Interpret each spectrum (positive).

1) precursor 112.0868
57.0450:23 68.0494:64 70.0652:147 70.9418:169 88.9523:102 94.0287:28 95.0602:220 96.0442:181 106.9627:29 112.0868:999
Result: Ion C5H10N3+, likely [M+H]+ of C5H9N3; structure open. It comes off at 5.4 min.

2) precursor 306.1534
60.0810:95[C3H10N+] 85.0283:362[C4H5O2+] 103.0392:13 144.1015:18[C7H14NO2+] 145.0494:237[C6H9O4+] 196.0598:20 224.0551:22 229.0712:82[C10H13O6+ (loss of C3H11NO)] 242.0662:27 306.1542:999[C13H24NO7+ (precursor)]
Result: Likely the lipid CAR 6:1;O3 (C13H23NO7, [M+H]+). It comes off at 5.6 min.

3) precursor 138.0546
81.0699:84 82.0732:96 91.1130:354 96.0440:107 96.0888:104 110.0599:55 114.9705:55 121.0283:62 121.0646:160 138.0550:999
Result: Composition C7H8NO2+; not identified further. It comes off at 5.6 min.

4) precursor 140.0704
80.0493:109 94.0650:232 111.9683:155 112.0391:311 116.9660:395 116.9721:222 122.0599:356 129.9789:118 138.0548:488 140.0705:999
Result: Composition C7H10NO2+; not identified further. It comes off at 5.6 min.

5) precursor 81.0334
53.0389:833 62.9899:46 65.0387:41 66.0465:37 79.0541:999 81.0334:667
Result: Composition C5H5O+; not identified further. It comes off at 5.4 min.

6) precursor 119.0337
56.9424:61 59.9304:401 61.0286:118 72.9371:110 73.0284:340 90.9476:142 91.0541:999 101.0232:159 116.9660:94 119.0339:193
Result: Ion C4H7O4+, likely [M+H]+ of C4H6O4; structure open. Some main peaks are unassigned, so the spectrum may be mixed. It comes off at 5.6 min.

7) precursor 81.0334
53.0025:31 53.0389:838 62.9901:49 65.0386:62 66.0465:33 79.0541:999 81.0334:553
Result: Composition C5H5O+; not identified further. It comes off at 5.5 min.

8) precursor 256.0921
74.0241:11[C2H4NO2+] 196.0715:193[C8H10N3O3+ (loss of C2H4O2)] 210.0867:145[C9H12N3O3+ (loss of CH2O2)] 256.0928:999[C10H14N3O5+ (precursor)]
Result: Ion C10H14N3O5+, likely [M+H]+ of C10H13N3O5; structure open. Likely class: Carboxylic acids and derivatives. It comes off at 5.7 min.
Ranked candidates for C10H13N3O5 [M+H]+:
  COc1c(N2CC(O)CC2C(=O)O)nc[nH]c1=O, p=0.09
  COc1c(N2CCOCC2C(=O)O)nc[nH]c1=O, p=0.05
  none of these, p=0.86

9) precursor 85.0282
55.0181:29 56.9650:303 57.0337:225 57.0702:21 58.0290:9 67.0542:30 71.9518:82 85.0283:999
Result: Ion C4H5O2+, likely [M+H]+ of C4H4O2; structure open. It comes off at 5.5 min.

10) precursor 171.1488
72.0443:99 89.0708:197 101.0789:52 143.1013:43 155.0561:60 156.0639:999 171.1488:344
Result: Composition C9H19N2O+; not identified further. It comes off at 5.5 min.

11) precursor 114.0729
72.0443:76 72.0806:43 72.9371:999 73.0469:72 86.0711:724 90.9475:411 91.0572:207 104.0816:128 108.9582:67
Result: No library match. No confident formula. It comes off at 5.6 min.

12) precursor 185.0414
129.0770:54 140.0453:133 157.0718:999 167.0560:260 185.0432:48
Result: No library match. No confident formula. Low-mass fragments fit 140.0453 C5H6N3O2+. It comes off at 5.6 min.

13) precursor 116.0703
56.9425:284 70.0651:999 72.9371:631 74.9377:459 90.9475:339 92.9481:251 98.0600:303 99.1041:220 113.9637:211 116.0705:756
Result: Composition C5H10NO2+; not identified further. It comes off at 5.4 min.

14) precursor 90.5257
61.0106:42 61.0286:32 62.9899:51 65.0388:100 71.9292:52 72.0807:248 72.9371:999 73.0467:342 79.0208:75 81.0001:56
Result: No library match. No confident formula. It comes off at 5.5 min.

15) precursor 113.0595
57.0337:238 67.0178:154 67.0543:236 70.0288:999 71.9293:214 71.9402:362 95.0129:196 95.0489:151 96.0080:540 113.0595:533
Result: Ion C6H9O2+, likely [M+H]+ of C6H8O2; structure open. It comes off at 5.4 min.

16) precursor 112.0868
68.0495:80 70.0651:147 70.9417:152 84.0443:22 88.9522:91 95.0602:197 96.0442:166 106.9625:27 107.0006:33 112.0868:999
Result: Ion C5H10N3+, likely [M+H]+ of C5H9N3; structure open. It comes off at 5.6 min.

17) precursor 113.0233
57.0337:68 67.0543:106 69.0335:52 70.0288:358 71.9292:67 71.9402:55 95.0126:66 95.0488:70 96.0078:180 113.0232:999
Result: Composition C5H5O3+; not identified further. This scan alone may not settle the call. It comes off at 5.6 min.

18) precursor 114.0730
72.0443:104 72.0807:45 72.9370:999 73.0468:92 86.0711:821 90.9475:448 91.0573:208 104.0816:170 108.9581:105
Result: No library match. No confident formula. It comes off at 5.4 min.

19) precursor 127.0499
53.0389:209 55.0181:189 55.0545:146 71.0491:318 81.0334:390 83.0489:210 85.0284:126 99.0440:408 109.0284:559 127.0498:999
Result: Ion C5H7N2O2+, likely [M+H]+ of C5H6N2O2; structure open. It comes off at 5.5 min.

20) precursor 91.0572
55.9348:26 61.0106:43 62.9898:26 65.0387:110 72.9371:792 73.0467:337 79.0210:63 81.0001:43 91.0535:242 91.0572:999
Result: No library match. No confident formula. Precursor loses H2O to 73.0467. It comes off at 5.6 min.

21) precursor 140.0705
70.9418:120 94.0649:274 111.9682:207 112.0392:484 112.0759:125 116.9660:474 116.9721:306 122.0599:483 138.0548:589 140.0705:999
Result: Composition C7H10NO2+; not identified further. It comes off at 5.4 min.

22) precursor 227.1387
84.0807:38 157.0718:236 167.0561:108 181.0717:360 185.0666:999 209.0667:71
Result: Best ion formula, uncertain: C11H19N2O3+. Some main peaks are unassigned, so the spectrum may be mixed. It comes off at 5.4 min.

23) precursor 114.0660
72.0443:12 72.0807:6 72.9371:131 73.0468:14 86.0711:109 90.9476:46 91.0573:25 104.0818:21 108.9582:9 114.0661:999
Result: Best ion formula, uncertain: C4H8N3O+. The call may need more than this one scan. It comes off at 5.4 min.

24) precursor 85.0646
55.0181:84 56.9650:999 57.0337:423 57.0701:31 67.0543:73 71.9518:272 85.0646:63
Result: Ion C5H9O+, likely [M+H]+ of C5H8O; structure open. It comes off at 5.6 min.

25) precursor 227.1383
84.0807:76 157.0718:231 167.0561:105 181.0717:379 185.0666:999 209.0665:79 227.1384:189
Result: Best ion formula, uncertain: C11H19N2O3+. Some main peaks are unassigned, so the spectrum may be mixed. It comes off at 5.5 min.

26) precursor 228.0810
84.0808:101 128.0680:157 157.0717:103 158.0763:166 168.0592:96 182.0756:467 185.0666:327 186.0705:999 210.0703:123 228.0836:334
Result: Composition C8H11N4O4+; not identified further. What was isolated is the M+1 isotope of that ion. It comes off at 5.5 min.

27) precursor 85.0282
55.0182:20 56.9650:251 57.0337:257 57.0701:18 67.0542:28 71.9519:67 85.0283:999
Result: Ion C4H5O2+, likely [M+H]+ of C4H4O2; structure open. It comes off at 5.4 min.

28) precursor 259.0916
84.0443:999[C4H6NO+] 102.0547:82[C4H8NO2+] 130.0498:433[C5H8NO3+] 148.0603:372[C5H10NO4+] 167.0815:35 195.0760:99[C9H11N2O3+ (loss of CH2O2 + H2O)] 213.0866:58[C9H13N2O4+ (loss of CH2O2)] 241.0242:50 241.0812:379[C10H13N2O5+ (loss of H2O)] 259.0931:141[C10H15N2O6+ (precursor)]
Result: Tentatively Glu-glu, NC(CCC(=O)O)C(=O)NC(CCC(=O)O)C(=O)O or a related isomer (C10H16N2O7, [M+H-H2O]+). Likely class: Carboxylic acids and derivatives. It comes off at 5.4 min.
Ranked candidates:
  Glu-glu, NC(CCC(=O)O)C(=O)NC(CCC(=O)O)C(=O)O as [M+H-H2O]+, p=0.54
  PyroGlu-Glu, O=C(O)CCC(NC(=O)C1CCC(=O)N1)C(=O)O as [M+H]+, p=0.17
  .gamma.-Glutamyl-L-glutamic Acid, NC(CCC(=O)NC(CCC(=O)O)C(=O)O)C(=O)O as [M+H-H2O]+, p=0.08
  none of these, p=0.21

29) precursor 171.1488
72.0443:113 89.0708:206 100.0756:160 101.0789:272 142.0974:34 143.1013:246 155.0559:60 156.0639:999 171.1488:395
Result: Composition C9H19N2O+; not identified further. This scan alone may not settle the call. It comes off at 5.4 min.

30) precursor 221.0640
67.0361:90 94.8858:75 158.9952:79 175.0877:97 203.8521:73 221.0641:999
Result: Composition C7H10N4NaO3+; not identified further. Another ion of the same compound would help confirm this. It comes off at 5.5 min.

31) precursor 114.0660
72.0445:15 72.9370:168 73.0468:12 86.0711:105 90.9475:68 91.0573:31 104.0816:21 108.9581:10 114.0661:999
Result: Best ion formula, uncertain: C4H8N3O+. The call may need more than this one scan. It comes off at 5.5 min.

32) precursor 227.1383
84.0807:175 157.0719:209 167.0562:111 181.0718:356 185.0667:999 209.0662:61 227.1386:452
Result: Best ion formula, uncertain: C11H19N2O3+. It comes off at 5.6 min.

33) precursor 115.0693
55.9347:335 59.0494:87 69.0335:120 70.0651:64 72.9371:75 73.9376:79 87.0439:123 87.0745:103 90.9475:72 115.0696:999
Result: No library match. No confident formula. Precursor loses CO to 87.0745. It comes off at 5.6 min.

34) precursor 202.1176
70.0651:637[C4H8N+] 71.0493:155[C4H7O+] 71.0603:447[C3H7N2+] 88.0755:230[C4H10NO+] 114.0549:100[C5H8NO2+ (loss of C3H8N2O)] 123.0675:44 156.0651:69[C7H10NO3+ (loss of CH6N2)] 156.1129:38[C7H14N3O+ (loss of CH2O2)] 158.1289:73[C7H16N3O+ (loss of CO2)] 202.1191:999[C8H16N3O3+ (precursor)]
Result: Tentatively 2-Oxo-5-(3,3-dimethylguanidine-1-yl)pentanoic acid, CN(C)C(N)=NCCCC(=O)C(=O)O (C8H15N3O3, [M+H]+). Likely class: Carboxylic acids and derivatives. It comes off at 5.4 min.
Ranked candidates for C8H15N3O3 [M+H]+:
  2-Oxo-5-(3,3-dimethylguanidine-1-yl)pentanoic acid, CN(C)C(N)=NCCCC(=O)C(=O)O, p=0.60
  5-(3,3'-dimethylguanidino)-2-oxopentanoate, CN=C(NC)NCCCC(=O)C(=O)O, p=0.33
  none of these, p=0.07

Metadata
Source: Homo sapiens
This injection: material: urine; treatment: nonsmokers; method: LC-MS/MS positive, data-dependent MS2 setting IE2
Dataset: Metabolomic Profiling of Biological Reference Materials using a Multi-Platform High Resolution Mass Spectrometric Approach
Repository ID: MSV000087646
